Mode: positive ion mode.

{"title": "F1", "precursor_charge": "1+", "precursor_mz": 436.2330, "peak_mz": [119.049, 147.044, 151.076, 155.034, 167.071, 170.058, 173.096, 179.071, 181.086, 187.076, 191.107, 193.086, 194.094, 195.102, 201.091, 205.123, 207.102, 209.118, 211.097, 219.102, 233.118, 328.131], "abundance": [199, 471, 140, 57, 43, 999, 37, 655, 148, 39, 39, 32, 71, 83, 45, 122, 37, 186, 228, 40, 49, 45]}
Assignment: C23H34NO7+; most likely C23H30O7 as [M+NH4]+. No structure assigned. Observed at 503 s.
Peaks:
- 233.118 C14H17O3+
- 219.102 C13H15O3+
- 211.097 C11H15O4+
- 209.118 C12H17O3+
- 205.123 C13H17O2+
- 201.091 C13H13O2+
- 195.102 C11H15O3+
- 181.086 C10H13O3+
- 179.071 C10H11O3+
- 170.058 C8H10O4+•
- 167.071 C9H11O3+
- 155.034 C7H7O4+
- 151.076 C9H11O2+
- 147.044 C9H7O2+
- 119.049 C8H7O+
Structure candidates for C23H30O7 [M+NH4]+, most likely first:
- COc1cc(CC(C)Oc2c(OC)cc(C=CCO)cc2OC)cc(OC)c1OC 20%
- other 80%

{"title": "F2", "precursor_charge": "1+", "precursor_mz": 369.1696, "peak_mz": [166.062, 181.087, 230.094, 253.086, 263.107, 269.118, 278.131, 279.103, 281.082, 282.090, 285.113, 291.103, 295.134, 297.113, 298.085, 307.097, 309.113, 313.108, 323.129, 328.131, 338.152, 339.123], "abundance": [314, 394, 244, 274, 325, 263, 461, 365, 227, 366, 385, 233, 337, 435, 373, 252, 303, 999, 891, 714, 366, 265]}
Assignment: Best ion formula, uncertain: C22H25O5+. Observed at 504 s.

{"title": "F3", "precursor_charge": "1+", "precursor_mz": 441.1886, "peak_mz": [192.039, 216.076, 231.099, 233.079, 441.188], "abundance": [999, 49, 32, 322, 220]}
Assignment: C23H30NaO7+; most likely C23H30O7 as [M+Na]+. No structure assigned. This ion alone may not settle the call. Observed at 504 s.
Peaks:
- 441.188 precursor
- 233.079 C11H14NaO4+
- 192.039 C8H9NaO4+•

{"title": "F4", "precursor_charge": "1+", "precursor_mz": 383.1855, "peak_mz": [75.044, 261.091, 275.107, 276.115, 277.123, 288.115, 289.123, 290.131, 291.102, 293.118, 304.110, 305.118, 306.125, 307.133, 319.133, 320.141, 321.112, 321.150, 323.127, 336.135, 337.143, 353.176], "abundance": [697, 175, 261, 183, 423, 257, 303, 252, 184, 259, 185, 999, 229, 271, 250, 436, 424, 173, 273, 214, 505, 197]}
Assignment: Best ion formula, uncertain: C23H27O5+. Observed at 504 s.
Peaks:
- 337.143 C21H21O4+ (loss of C2H6O)
- 336.135 C21H20O4+•
- 323.127 C20H19O4+ (loss of C3H8O)
- 321.112 C20H17O4+ (loss of C3H10O)
- 320.141 C21H20O3+•
- 319.133 C21H19O3+ (loss of C2H8O2)
- 307.133 C20H19O3+ (loss of C3H8O2)
- 306.125 C20H18O3+•
- 305.118 C20H17O3+ (loss of C3H10O2)
- 304.110 C20H16O3+•
- 293.118 C19H17O3+ (loss of C4H10O2)
- 290.131 C20H18O2+•
- 289.123 C20H17O2+ (loss of C3H10O3)
- 288.115 C20H16O2+•
- 277.123 C19H17O2+
- 276.115 C19H16O2+•
- 75.044 C3H7O2+

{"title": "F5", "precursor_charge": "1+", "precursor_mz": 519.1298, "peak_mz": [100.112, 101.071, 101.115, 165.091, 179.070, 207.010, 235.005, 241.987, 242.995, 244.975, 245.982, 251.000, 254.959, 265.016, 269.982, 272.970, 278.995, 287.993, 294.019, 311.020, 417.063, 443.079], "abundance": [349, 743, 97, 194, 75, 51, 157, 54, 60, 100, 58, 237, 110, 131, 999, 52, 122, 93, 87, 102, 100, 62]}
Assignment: Low-mass fragments fit 101.071 C4H9N2O+, 100.112 C6H14N+. Observed at 505 s.

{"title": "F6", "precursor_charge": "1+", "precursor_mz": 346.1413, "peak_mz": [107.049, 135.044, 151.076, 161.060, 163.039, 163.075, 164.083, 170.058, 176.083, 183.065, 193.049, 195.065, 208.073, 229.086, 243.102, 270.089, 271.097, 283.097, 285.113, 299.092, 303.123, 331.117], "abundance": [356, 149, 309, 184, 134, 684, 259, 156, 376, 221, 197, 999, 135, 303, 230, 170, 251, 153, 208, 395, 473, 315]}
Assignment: Probably not a sample metabolite as such: calcium adduct ion, CaC13H26N2O6+. Observed at 511 s.

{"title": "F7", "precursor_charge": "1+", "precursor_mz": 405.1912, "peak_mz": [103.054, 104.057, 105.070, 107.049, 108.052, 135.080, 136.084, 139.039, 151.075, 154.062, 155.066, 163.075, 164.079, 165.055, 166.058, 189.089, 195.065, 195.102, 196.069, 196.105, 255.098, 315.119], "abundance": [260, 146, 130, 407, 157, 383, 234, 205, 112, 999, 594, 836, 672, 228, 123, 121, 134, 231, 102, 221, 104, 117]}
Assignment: C22H29O7+; most likely C22H28O7 as [M+H]+. No structure assigned. Observed at 514 s.
Peaks:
- 195.102 C11H15O3+
- 195.065 C10H11O4+
- 165.055 C9H9O3+
- 163.075 C10H11O2+
- 154.062 C8H10O3+•
- 151.075 C9H11O2+
- 139.039 C7H7O3+
- 135.080 C9H11O+
- 107.049 C7H7O+
- 105.070 C8H9+
- 103.054 C8H7+

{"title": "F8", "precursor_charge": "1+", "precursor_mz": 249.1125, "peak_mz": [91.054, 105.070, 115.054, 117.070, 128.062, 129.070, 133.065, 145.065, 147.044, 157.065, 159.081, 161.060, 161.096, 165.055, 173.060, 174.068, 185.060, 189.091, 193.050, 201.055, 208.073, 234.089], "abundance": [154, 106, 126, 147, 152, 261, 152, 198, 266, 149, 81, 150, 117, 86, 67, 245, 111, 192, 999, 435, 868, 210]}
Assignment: C14H17O4+; most likely C14H16O4 as [M+H]+. No structure assigned. Observed at 517 s.
Peaks:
- 234.089 C13H14O4+•
- 208.073 C11H12O4+•
- 201.055 C12H9O3+ (loss of C2H8O)
- 193.050 C10H9O4+ (loss of C4H8)
- 189.091 C12H13O2+ (loss of C2H4O2)
- 185.060 C12H9O2+ (loss of C2H8O2)
- 174.068 C11H10O2+•
- 173.060 C11H9O2+ (loss of C3H8O2)
- 165.055 C9H9O3+ (loss of C5H8O)
- 161.096 C11H13O+ (loss of C3H4O3)
- 161.060 C10H9O2+ (loss of C4H8O2)
- 159.081 C11H11O+ (loss of C3H6O3)
- 157.065 C11H9O+ (loss of C3H8O3)
- 147.044 C9H7O2+
- 145.065 C10H9O+
- 133.065 C9H9O+
- 129.070 C10H9+
- 128.062 C10H8+•
- 117.070 C9H9+
- 115.054 C9H7+
- 105.070 C8H9+
- 91.054 C7H7+

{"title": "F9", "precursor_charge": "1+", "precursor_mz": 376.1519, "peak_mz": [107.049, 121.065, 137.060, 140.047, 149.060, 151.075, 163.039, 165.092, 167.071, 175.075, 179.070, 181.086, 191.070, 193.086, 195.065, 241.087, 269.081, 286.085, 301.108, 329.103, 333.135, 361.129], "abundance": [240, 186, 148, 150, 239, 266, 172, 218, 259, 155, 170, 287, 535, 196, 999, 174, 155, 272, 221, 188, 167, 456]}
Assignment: Low-mass fragments fit 167.071 C9H11O3+, 151.075 C9H11O2+, 137.060 C8H9O2+, 121.065 C8H9O+, 107.049 C7H7O+. Candidate ion formulas, none certain: C16H27NO7P+, score 0.09. Observed at 518 s.

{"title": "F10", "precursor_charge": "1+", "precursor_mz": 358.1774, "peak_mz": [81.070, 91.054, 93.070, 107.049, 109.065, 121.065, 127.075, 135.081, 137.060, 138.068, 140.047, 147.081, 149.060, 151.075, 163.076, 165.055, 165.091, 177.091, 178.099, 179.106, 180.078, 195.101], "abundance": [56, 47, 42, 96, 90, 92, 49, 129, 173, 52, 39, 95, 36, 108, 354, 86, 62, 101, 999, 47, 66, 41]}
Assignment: Low-mass fragments fit 165.091 C10H13O2+, 151.075 C9H11O2+, 137.060 C8H9O2+, 135.081 C9H11O+, 121.065 C8H9O+, 109.065 C7H9O+, 107.049 C7H7O+, 81.070 C6H9+. Candidate ion formulas, none certain: C17H29NO5P+, score 0.15; C19H24N3O4+, score 0.10. Observed at 520 s.

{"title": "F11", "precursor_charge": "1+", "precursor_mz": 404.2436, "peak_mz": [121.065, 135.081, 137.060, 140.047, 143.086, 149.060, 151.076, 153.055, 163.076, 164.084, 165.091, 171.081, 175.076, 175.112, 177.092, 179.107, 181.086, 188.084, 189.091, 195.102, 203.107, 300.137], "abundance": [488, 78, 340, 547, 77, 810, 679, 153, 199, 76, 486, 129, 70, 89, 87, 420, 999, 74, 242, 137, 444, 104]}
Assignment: C23H34NO5+; most likely C23H30O5 as [M+NH4]+. No structure assigned. Observed at 520 s.
Peaks:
- 203.107 C13H15O2+
- 195.102 C11H15O3+
- 189.091 C12H13O2+
- 181.086 C10H13O3+
- 179.107 C11H15O2+
- 177.092 C11H13O2+
- 175.112 C12H15O+
- 175.076 C11H11O2+
- 171.081 C12H11O+
- 165.091 C10H13O2+
- 163.076 C10H11O2+
- 153.055 C8H9O3+
- 151.076 C9H11O2+
- 149.060 C9H9O2+
- 143.086 C11H11+
- 140.047 C7H8O3+•
- 137.060 C8H9O2+
- 135.081 C9H11O+
- 121.065 C8H9O+

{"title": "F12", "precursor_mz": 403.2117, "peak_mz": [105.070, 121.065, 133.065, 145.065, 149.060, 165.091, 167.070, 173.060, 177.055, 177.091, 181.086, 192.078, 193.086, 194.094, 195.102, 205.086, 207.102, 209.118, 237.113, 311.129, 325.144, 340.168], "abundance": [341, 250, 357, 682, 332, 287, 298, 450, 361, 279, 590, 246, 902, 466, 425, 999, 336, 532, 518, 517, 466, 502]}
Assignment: C23H31O6+; most likely C23H30O6 as [M+H]+. No structure assigned. Observed at 530 s.
Peaks:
- 237.113 C13H17O4+
- 209.118 C12H17O3+
- 207.102 C12H15O3+
- 205.086 C12H13O3+
- 195.102 C11H15O3+
- 194.094 C11H14O3+•
- 193.086 C11H13O3+
- 192.078 C11H12O3+•
- 181.086 C10H13O3+
- 177.091 C11H13O2+
- 177.055 C10H9O3+
- 173.060 C11H9O2+
- 167.070 C9H11O3+
- 165.091 C10H13O2+
- 149.060 C9H9O2+
- 145.065 C10H9O+
- 133.065 C9H9O+
- 121.065 C8H9O+
- 105.070 C8H9+
Structure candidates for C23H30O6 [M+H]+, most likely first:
- C=CCOc1c(OC)cc(C(C)Cc2cc(OC)c(OC)c(OC)c2)cc1OC 21%
- C=CCc1cc(OC)c(OC(C)C(OCC)c2ccc(O)c(OC)c2)c(OC)c1 5%
- C=CCc1cc(OC)c(OC(C)Cc2cc(OC)c(OC)c(OC)c2)c(OC)c1 3%
- other 71%

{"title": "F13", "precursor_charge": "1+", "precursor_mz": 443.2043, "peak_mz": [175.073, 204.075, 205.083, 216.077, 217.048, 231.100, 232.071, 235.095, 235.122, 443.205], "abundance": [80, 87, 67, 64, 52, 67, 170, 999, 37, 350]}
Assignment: Best ion formula, uncertain: C23H32NaO7+. Observed at 530 s.
Peaks:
- 443.205 precursor
- 235.095 C11H16NaO4+
- 232.071 C11H13NaO4+•
- 231.100 C12H16NaO3+
- 217.048 C10H10NaO4+
- 205.083 C10H14NaO3+
- 175.073 C9H12NaO2+

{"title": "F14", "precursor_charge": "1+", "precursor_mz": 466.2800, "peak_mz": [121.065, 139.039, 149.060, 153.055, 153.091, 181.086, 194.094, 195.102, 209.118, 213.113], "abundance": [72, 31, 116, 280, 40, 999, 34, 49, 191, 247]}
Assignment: Best ion formula, uncertain: C25H40NO7+. Observed at 530 s.
Peaks:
- 213.113 C11H17O4+
- 209.118 C12H17O3+
- 195.102 C11H15O3+
- 181.086 C10H13O3+
- 153.091 C9H13O2+
- 153.055 C8H9O3+
- 149.060 C9H9O2+
- 121.065 C8H9O+

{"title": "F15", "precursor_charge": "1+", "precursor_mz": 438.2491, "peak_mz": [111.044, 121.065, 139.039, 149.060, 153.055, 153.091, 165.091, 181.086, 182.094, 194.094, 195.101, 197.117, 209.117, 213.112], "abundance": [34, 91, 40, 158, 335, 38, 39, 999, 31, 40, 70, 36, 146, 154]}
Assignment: Best ion formula, uncertain: C23H36NO7+. Observed at 530 s.
Peaks:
- 213.112 C11H17O4+
- 209.117 C12H17O3+
- 195.101 C11H15O3+
- 181.086 C10H13O3+
- 153.055 C8H9O3+
- 149.060 C9H9O2+
- 121.065 C8H9O+

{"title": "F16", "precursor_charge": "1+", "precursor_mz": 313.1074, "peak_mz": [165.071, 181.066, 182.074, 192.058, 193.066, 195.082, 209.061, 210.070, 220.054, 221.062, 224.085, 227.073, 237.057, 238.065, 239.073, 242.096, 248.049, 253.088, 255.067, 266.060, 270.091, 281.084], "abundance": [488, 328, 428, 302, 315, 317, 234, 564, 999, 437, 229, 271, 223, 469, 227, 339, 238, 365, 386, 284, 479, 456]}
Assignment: C18H17O5+; most likely C18H16O5 as [M+H]+. No structure assigned. Observed at 535 s.

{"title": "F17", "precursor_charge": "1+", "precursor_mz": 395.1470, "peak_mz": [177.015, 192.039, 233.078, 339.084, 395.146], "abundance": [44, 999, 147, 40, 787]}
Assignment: Best ion formula, uncertain: C21H24NaO6+. Observed at 536 s.
Peaks:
- 395.146 precursor
- 339.084 C17H16NaO6+ (loss of C4H8)
- 233.078 C11H14NaO4+
- 192.039 C8H9NaO4+•
- 177.015 C7H6NaO4+
Structure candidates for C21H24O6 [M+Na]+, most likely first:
- Fargesone A, C=CCC1C(=O)C=C(OC)C2(OC)C(C)C(c3ccc4c(c3)OCO4)OC12 12%
- other 88%

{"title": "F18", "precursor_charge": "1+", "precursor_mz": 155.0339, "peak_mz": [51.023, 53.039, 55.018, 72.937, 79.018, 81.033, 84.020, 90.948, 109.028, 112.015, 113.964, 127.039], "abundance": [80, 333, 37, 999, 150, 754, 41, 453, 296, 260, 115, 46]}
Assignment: C7H7O4+; most likely C7H6O4 as [M+H]+. No structure assigned. Observed at 536 s.
Peaks:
- 127.039 C6H7O3+ (loss of CO)
- 112.015 C5H4O3+•
- 109.028 C6H5O2+ (loss of CH2O2)
- 81.033 C5H5O+ (loss of C2H2O3)
- 79.018 C5H3O+ (loss of C2H4O3)
- 53.039 C4H5+
- 51.023 C4H3+

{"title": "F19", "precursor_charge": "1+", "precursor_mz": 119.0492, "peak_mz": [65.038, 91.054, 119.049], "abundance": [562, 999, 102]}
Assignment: The ion is C8H7O+. Observed at 537 s.
Peaks:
- 119.049 precursor
- 91.054 C7H7+ (loss of CO)
- 65.038 C5H5+ (loss of C3H2O)
Structure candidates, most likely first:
- Phenylacetic acid, O=C(O)Cc1ccccc1 as [M+H-H2O]+ 30%
- Benzofuran, c1ccc2occc2c1 as [M+H]+ 14%
- other 56%

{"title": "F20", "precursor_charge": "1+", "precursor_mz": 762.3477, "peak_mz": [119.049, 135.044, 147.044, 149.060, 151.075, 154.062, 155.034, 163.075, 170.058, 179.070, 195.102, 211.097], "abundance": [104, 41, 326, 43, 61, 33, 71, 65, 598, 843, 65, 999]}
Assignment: Low-mass fragments fit 155.034 C7H7O4+, 151.075 C9H11O2+. Observed at 537 s.

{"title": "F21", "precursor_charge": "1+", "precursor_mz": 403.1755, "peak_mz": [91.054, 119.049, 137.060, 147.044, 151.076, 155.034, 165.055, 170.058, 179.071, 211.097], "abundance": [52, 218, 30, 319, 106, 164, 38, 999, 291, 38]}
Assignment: C22H27O7+; most likely C22H26O7 as [M+H]+. No structure assigned. Observed at 537 s.
Peaks:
- 179.071 C10H11O3+
- 170.058 C8H10O4+•
- 155.034 C7H7O4+
- 151.076 C9H11O2+
- 147.044 C9H7O2+
- 119.049 C8H7O+
- 91.054 C7H7+

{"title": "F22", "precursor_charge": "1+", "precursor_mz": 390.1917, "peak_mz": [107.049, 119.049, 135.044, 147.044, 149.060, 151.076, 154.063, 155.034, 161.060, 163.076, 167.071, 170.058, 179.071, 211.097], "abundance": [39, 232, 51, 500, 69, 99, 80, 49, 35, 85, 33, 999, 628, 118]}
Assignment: Best ion formula, uncertain: C21H28NO6+. Observed at 537 s.
Peaks:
- 211.097 C11H15O4+
- 179.071 C10H11O3+
- 170.058 C8H10O4+•
- 163.076 C10H11O2+
- 155.034 C7H7O4+
- 151.076 C9H11O2+
- 149.060 C9H9O2+
- 147.044 C9H7O2+
- 135.044 C8H7O2+
- 119.049 C8H7O+

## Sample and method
Organism: Piper
Mass spectrometer: Orbitrap ID-X
Preparation in this study: Leaf tissue extracted with ethanol/water (75:25); LC-HRMS on Orbitrap ID-X, dd-MS2 acquisition, 1 uL injection.
Extract: ethanol/water 75:25
Method: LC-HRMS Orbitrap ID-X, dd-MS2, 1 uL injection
Material: leaf
Study: Piper Plants LC-HRMS Screening
Keywords: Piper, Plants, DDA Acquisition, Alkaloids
